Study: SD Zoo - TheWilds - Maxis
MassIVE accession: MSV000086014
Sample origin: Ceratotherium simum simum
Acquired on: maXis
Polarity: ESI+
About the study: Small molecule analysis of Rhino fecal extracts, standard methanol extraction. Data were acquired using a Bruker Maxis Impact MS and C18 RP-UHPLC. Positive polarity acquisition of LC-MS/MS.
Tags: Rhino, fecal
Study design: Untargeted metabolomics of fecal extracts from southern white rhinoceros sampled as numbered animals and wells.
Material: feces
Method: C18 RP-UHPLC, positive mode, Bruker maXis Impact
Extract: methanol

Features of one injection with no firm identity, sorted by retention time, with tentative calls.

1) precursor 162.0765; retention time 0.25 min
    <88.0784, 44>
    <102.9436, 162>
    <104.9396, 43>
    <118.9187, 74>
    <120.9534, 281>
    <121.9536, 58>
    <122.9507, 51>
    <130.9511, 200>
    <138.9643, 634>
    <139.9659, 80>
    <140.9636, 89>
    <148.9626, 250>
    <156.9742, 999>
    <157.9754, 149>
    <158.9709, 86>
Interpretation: Tentative composition C6H12NO4+. Much of the strong signal is not assigned to this ion.

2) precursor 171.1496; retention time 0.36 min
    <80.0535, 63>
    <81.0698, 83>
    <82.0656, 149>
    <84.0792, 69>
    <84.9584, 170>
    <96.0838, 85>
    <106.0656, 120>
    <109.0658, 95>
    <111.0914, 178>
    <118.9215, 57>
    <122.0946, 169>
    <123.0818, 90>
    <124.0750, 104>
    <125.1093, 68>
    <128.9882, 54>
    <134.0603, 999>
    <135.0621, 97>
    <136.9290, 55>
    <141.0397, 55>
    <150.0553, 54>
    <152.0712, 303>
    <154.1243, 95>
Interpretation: Tentative composition C9H19N2O+. The call may need more than this one scan. Much of the strong signal is not assigned to this ion.

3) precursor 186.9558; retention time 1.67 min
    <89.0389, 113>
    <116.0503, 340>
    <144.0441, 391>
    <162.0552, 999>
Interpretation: Formula: undetermined. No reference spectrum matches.
